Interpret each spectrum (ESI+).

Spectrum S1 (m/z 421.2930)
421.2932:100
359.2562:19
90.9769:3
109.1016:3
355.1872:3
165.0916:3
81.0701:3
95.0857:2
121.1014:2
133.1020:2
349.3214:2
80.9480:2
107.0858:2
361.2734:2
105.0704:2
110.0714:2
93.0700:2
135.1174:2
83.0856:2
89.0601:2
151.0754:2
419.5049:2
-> By mass alone: 165.0916 C10H13O2+, 135.1174 C10H15+, 133.1020 C10H13+, 121.1014 C9H13+, 110.0714 C5H8N3+, 109.1016 C8H13+, 107.0858 C8H11+, 105.0704 C8H9+, 95.0857 C7H11+, 93.0700 C7H9+, 89.0601 C4H9O2+, 83.0856 C6H11+, 81.0701 C6H9+. Ranked ion formulas (unconfirmed): C21H37N6O3+ (score 0.11, explains 80%). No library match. Retention time: 313 s.

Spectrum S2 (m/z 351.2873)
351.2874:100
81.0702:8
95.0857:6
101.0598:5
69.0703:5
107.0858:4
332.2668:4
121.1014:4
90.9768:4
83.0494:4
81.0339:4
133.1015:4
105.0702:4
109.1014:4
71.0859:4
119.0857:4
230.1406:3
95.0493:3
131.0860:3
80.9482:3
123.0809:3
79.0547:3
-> By mass alone: 133.1015 C10H13+, 131.0860 C10H11+, 123.0809 C8H11O+, 121.1014 C9H13+, 119.0857 C9H11+, 109.1014 C8H13+, 107.0858 C8H11+, 105.0702 C8H9+, 101.0598 C5H9O2+, 95.0857 C7H11+, 95.0493 C6H7O+, 83.0494 C5H7O+, 81.0702 C6H9+, 81.0339 C5H5O+, 79.0547 C6H7+, 71.0859 C5H11+, 69.0703 C5H9+. No formula scored well. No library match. Retention time: 313 s.

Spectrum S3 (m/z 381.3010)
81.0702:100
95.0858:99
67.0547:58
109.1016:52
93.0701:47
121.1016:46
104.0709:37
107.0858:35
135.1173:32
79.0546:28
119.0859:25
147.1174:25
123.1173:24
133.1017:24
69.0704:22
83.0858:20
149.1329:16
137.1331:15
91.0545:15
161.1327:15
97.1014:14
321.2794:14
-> Losses from the precursor: C2H4O2 to 321.2794. By mass alone: 161.1327 C12H17+, 149.1329 C11H17+, 147.1174 C11H15+, 137.1331 C10H17+, 135.1173 C10H15+, 133.1017 C10H13+, 123.1173 C9H15+, 121.1016 C9H13+, 119.0859 C9H11+, 109.1016 C8H13+, 107.0858 C8H11+, 104.0709 C4H10NO2+, 97.1014 C7H13+, 95.0858 C7H11+, 93.0701 C7H9+, 91.0545 C7H7+, 83.0858 C6H11+, 81.0702 C6H9+, 79.0546 C6H7+, 69.0704 C5H9+, 67.0547 C5H7+. No formula scored well. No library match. Retention time: 318 s.

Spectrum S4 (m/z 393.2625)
393.2620:100 = C21H38NaO5+ precursor
149.0238:22
333.2411:14 = C19H34NaO3+ loss of C2H4O2
81.0702:13 = C6H9+
95.0858:13 = C7H11+
150.0271:12
121.1016:10 = C9H13+
67.0547:9 = C5H7+
109.1014:8 = C8H13+
81.0339:7 = C5H5O+
107.0857:7 = C8H11+
155.0708:7 = C8H11O3+
95.0494:7 = C6H7O+
57.0704:6 = C4H9+
93.0701:6 = C7H9+
135.1171:6 = C10H15+
133.1019:6 = C10H13+
315.2316:6
131.0859:6 = C10H11+
79.0545:5 = C6H7+
119.0859:5 = C9H11+
147.1171:5 = C11H15+
-> The ion is C21H38NaO5+. (p = 0.93). Retention time: 322 s.

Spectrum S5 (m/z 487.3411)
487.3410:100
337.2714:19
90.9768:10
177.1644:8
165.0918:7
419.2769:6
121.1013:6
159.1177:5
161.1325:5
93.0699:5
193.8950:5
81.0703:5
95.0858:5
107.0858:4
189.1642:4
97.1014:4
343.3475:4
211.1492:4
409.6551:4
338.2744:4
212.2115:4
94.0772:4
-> By mass alone: 165.0918 C10H13O2+, 161.1325 C12H17+, 159.1177 C12H15+, 121.1013 C9H13+, 107.0858 C8H11+, 97.1014 C7H13+, 95.0858 C7H11+, 93.0699 C7H9+, 81.0703 C6H9+. No formula scored well. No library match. Retention time: 322 s.

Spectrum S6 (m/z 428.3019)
125.0966:100 = C8H13O+
315.2325:66 = C21H31O2+
81.0338:54 = C5H5O+
81.0702:33 = C6H9+
149.0965:32 = C10H13O+
177.1281:31 = C12H17O+
55.0184:26 = C3H3O+
95.0857:26 = C7H11+
131.0860:23 = C10H11+
121.0652:23 = C8H9O+
189.1280:22 = C13H17O+
67.0547:19 = C5H7+
133.1016:19 = C10H13+
97.1015:19 = C7H13+
55.0549:18 = C4H7+
95.0493:18 = C6H7O+
79.0546:18 = C6H7+
93.0701:18 = C7H9+
333.2428:18 = C21H33O3+ loss of C2H9NO3
173.1331:18 = C13H17+
121.1016:17 = C9H13+
316.2360:17
-> Likely formula C23H38O6 ([M+NH4]+, ion C23H42NO6+). (p = 0.73). Retention time: 323 s.

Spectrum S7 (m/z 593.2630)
308.1265:100 = C17H19NNaO3+
142.9392:24
593.2629:23 = C34H38N2NaO6+ precursor
119.0861:16 = C9H11+
309.1296:15
180.1021:8 = C10H14NO2+
211.1485:8 = C16H19+
302.1584:7 = C12H25NNaO6+
301.1553:7 = C17H21N2O3+
183.1173:7 = C14H15+
521.5402:6
159.1176:6 = C12H15+
404.0812:6
91.8873:6
538.7131:6
147.1176:6 = C11H15+
157.1017:6 = C12H13+
99.0806:6 = C6H11O+
353.0994:5
103.1311:5
79.0546:4 = C6H7+
-> The ion is C34H38N2NaO6+. This scan alone may not settle the call. (p = 0.93). Retention time: 329 s.

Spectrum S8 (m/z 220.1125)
220.1125:100 = C16H14N+ precursor
92.0497:16 = C6H6N+
142.0657:8 = C10H8N+ loss of C6H6
128.0625:5 = C10H8+•
205.0893:4 = C15H11N+•
143.0734:3 = C10H9N+•
115.0546:2 = C9H7+
93.0531:1
203.0862:1 = C16H11+ loss of NH3
65.0390:1 = C5H5+
218.0968:1
206.0926:1
90.9769:1
143.0688:1
-> Tentatively N-Phenyl-1-naphthylamine, c1ccc(Nc2cccc3ccccc23)cc1 (C16H13N, [M+H]+). Class: Naphthalenes. (p = 0.54). Retention time: 332 s.
Ranked candidates for C16H13N [M+H]+: N-Phenyl-1-naphthylamine, c1ccc(Nc2cccc3ccccc23)cc1 (0.54) | N-phenyl-3H-naphthalen-2-imine, C1=c2ccccc2=CC(=Nc2ccccc2)C1 (0.22) | other (0.24)

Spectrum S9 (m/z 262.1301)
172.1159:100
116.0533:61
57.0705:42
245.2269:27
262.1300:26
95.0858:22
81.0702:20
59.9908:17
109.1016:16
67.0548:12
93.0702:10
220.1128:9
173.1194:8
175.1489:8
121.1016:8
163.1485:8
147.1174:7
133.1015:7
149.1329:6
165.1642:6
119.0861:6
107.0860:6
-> Ranked ion formulas (unconfirmed): C12H24NOS2+ (score 0.86, explains 83%). Top candidate: [M+H]+ of C12H23NOS2. Assuming C12H24NOS2+: assigned ions: 172.1159 C9H18NS+, 165.1642 C12H21+, 163.1485 C12H19+, 149.1329 C11H17+, 147.1174 C11H15+, 133.1015 C10H13+, 121.1016 C9H13+, 119.0861 C9H11+, 116.0533 C5H10NS+, 109.1016 C8H13+, 107.0860 C8H11+, 95.0858 C7H11+, 93.0702 C7H9+, 81.0702 C6H9+, 67.0548 C5H7+, 59.9908 CH2NS+, 57.0705 C4H9+. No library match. Retention time: 333 s.

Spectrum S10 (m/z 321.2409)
321.2405:100 = C18H34NaO3+ precursor
62.0606:82
81.0702:24 = C6H9+
95.0857:23 = C7H11+
69.0704:22 = C5H9+
83.0858:20 = C6H11+
97.1015:17 = C7H13+
121.1016:16 = C9H13+
109.1015:15 = C8H13+
263.2376:12 = C18H31O+ loss of H3NaO2
67.0547:12 = C5H7+
93.0701:11 = C7H9+
107.0858:11 = C8H11+
147.1174:11 = C11H15+
57.0705:10 = C4H9+
245.2269:10 = C18H29+ loss of H5NaO3
133.1016:10 = C10H13+
119.0861:9 = C9H11+
123.1173:9 = C9H15+
55.0549:8 = C4H7+
135.1173:8 = C10H15+
149.1328:8 = C11H17+
-> The ion is C18H34NaO3+. (p = 0.91). Retention time: 334 s.
Ranked candidates for C18H34O3 [M+Na]+: FA 18:1+1O, CCCCCCCCC1OC1CCCCCCCC(=O)O (0.28) | other (0.72)

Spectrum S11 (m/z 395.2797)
317.2481:100 = C21H33O2+ loss of C2H6O3
71.0860:80 = C5H11+
99.0806:58 = C6H11O+
81.0338:43 = C5H5O+
318.2515:26
95.0857:25 = C7H11+
81.0702:24 = C6H9+
67.0547:22 = C5H7+
153.1278:18 = C10H17O+
93.0701:16 = C7H9+
203.1436:15 = C14H19O+
121.1016:13 = C9H13+
109.1015:12 = C8H13+
107.0858:11 = C8H11+
79.0546:11 = C6H7+
127.1121:11 = C8H15O+
121.0652:11 = C8H9O+
135.1173:10 = C10H15+
119.0859:9 = C9H11+
131.0860:9 = C10H11+
91.0544:9 = C7H7+
105.0702:9 = C8H9+
-> Likely formula C23H38O5 ([M+H]+, ion C23H39O5+). This ion alone may not settle the call. (p = 0.88). Retention time: 336 s.

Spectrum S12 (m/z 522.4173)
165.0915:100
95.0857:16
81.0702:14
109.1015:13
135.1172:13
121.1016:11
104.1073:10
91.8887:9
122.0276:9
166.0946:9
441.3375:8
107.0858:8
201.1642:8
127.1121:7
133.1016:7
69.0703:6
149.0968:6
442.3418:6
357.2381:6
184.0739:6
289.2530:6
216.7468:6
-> By mass alone: 149.0968 C10H13O+, 135.1172 C10H15+, 133.1016 C10H13+, 127.1121 C8H15O+, 121.1016 C9H13+, 109.1015 C8H13+, 107.0858 C8H11+, 104.1073 C5H14NO+, 95.0857 C7H11+, 81.0702 C6H9+, 69.0703 C5H9+. Ranked ion formulas (unconfirmed): C31H56NO5+ (score 0.31, explains 79%). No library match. Retention time: 352 s.

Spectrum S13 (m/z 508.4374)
165.0915:100 = C10H13O2+
81.0703:14 = C6H9+
166.0949:12
95.0857:11 = C7H11+
109.1015:10 = C8H13+
427.3572:10 = C29H47O2+ loss of C2H11NO2
91.8885:9
123.1172:8 = C9H15+
69.0703:7 = C5H9+
67.0547:6 = C5H7+
159.1174:6 = C12H15+
107.0857:6 = C8H11+
90.9767:5
93.0702:5 = C7H9+
277.2174:5 = C18H29O2+
135.1175:5 = C10H15+
97.1064:5
163.1486:5 = C12H19+
79.0545:5 = C6H7+
57.0704:4 = C4H9+
464.2697:4
368.2816:4 = C21H38NO4+
-> Tentative composition C31H58NO4+. (p = 0.74). Retention time: 361 s.

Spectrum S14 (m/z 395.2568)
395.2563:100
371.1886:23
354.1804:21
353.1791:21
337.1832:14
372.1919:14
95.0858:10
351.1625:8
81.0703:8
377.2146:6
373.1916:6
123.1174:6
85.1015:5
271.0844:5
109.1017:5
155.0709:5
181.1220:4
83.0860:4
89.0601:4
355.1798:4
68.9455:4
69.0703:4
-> The ion is C24H36NaO3+. This ion alone may not settle the call. Retention time: 363 s.

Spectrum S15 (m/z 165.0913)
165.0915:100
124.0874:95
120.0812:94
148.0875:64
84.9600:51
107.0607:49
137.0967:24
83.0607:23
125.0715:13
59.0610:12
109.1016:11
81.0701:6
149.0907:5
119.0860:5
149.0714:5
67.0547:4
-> Losses from the precursor: CO to 137.0967. By mass alone: 148.0875 C8H10N3+, 137.0967 C9H13O+, 125.0715 C6H9N2O+, 124.0874 C6H10N3+, 120.0812 C8H10N+, 109.1016 C8H13+, 107.0607 C6H7N2+, 81.0701 C6H9+, 59.0610 C2H7N2+. Often a marker: 120.0812 (phenylalanine immonium); isomers are possible. No formula scored well. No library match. Retention time: 364 s.

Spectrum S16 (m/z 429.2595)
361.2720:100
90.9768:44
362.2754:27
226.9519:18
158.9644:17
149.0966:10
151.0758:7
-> By mass alone: 151.0758 C9H11O2+, 149.0966 C10H13O+. No formula scored well. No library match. Retention time: 371 s.

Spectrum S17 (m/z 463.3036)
165.0915:100 = C10H13O2+
463.3040:37 = C25H44NaO6+ precursor
166.0946:11
403.2822:9 = C23H40NaO4+ loss of C2H4O2
81.0702:5 = C6H9+
205.1227:4 = C13H17O2+
95.0857:4 = C7H11+
-> Likely formula C25H44O6 ([M+Na]+, ion C25H44NaO6+). This ion alone may not settle the call. (p = 0.82). Retention time: 372 s.

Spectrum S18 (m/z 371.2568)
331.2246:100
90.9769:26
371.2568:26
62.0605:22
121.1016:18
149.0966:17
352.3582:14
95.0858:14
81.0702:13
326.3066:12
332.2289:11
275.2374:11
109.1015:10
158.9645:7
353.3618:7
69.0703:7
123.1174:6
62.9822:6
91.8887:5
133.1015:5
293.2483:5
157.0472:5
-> By mass alone: 149.0966 C10H13O+, 133.1015 C10H13+, 123.1174 C9H15+, 121.1016 C9H13+, 109.1015 C8H13+, 95.0858 C7H11+, 81.0702 C6H9+, 69.0703 C5H9+, 62.0605 C2H8NO+. No formula scored well. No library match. Retention time: 378 s.

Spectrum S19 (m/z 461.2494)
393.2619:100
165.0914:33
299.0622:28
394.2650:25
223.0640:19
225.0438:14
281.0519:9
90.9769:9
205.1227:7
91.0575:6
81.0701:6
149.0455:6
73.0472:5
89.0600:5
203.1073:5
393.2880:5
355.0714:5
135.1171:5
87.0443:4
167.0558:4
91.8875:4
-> By mass alone: 89.0600 C4H9O2+, 81.0701 C6H9+. No formula scored well. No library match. Retention time: 383 s.

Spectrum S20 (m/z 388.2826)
388.2829:100 = C22H39NNaO3+ precursor
81.0702:84 = C6H9+
95.0857:70 = C7H11+
109.1015:31 = C8H13+
67.0547:26 = C5H7+
123.1172:19 = C9H15+
135.1173:16 = C10H15+
97.1015:15 = C7H13+
83.0858:15 = C6H11+
69.0703:13 = C5H9+
121.1016:13 = C9H13+
149.1330:13 = C11H17+
311.2592:11 = C19H35O3+ loss of C3H4NNa
133.0864:10
93.0702:8 = C7H9+
306.2809:8 = C20H36NO+ loss of C2H3NaO2
191.1801:8 = C14H23+
233.2267:7 = C17H29+
107.0860:7 = C8H11+
135.0812:7 = C9H11O+
137.1332:7 = C10H17+
96.0891:7
-> Likely formula C22H39NO3 ([M+Na]+, ion C22H39NNaO3+). Class: Fatty Acyls. This ion alone may not settle the call. (p = 0.78). Retention time: 386 s.

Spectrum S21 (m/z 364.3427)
75.0444:100 = C3H7O2+
57.0341:59 = C3H5O+
97.1014:42 = C7H13+
83.0858:36 = C6H11+
69.0703:24 = C5H9+
111.1172:22 = C8H15+
90.9768:19
57.0704:16 = C4H9+
71.0859:12 = C5H11+
315.2901:11 = C19H39O3+ loss of CH7NO
125.1330:10 = C9H17+
85.1014:9 = C6H13+
95.0857:7 = C7H11+
55.0548:7 = C4H7+
81.0701:6 = C6H9+
158.9646:6
316.2932:6
159.9680:6
109.1014:6 = C8H13+
121.1013:5 = C9H13+
93.0550:5 = C3H9O3+
306.2798:5
-> Tentatively 1-O-(2R-methoxy-hexadecyl)-glycerol, CCCCCCCCCCCCCCC(COCC(O)CO)OC or a related isomer (C20H42O4, [M+NH4]+). (p = 0.51). Retention time: 390 s.
Ranked candidates for C20H42O4 [M+NH4]+: 1-O-(2R-methoxy-hexadecyl)-glycerol, CCCCCCCCCCCCCCC(COCC(O)CO)OC (0.51) | 3-(1-methoxyhexadecoxy)propane-1,2-diol, CCCCCCCCCCCCCCCC(OC)OCC(O)CO (0.06) | other (0.43)

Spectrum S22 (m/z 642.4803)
103.0392:100 = C4H7O3+
89.0599:43 = C4H9O2+
133.0865:25 = C6H13O3+
71.0859:23 = C5H11+
87.0442:22 = C4H7O2+
57.0705:22 = C4H9+
59.0497:16 = C3H7O+
85.1014:14 = C6H13+
73.0652:7 = C4H9O+
117.0913:6 = C6H13O2+
442.7132:6
147.0656:6 = C6H11O4+
103.0759:6 = C5H11O2+
131.0710:6 = C6H11O3+
177.1126:6 = C8H17O4+
382.9226:5
72.0895:5
-> Tentatively CCCCCCCCCCCCCCOCCOCCOCCOCCOCCOCCOCCOCCOCC(=O)O or a related isomer (C32H64O11, [M+NH4]+). Class: Carboxylic acids and derivatives. (p = 0.53). Retention time: 392 s.
Ranked candidates for C32H64O11 [M+NH4]+: CCCCCCCCCCCCCCOCCOCCOCCOCCOCCOCCOCCOCCOCC(=O)O (0.53) | CCCCCCCCCCOCCOCCOCCOCCOCCOCCOCCOCCOCC(=O)OC(C)(C)C (0.06) | other (0.41)

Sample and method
Organism: Homo sapiens
Instrument: Q Exactive
Study design: NIST research-grade test materials of homogenized human fecal material (vegan and omnivore; lyophilized and aqueous) were analysed by untracked LC-MS/MS in positive mode. The design compares material types and sample preparation protocols, with blanks and QC mixes run alongside.
Sample: extract: methanol-water (1:1); material: feces; treatment: omnivore diet; material form: lyophilized; method: Q Exactive, C18 reverse phase, positive mode
Dataset: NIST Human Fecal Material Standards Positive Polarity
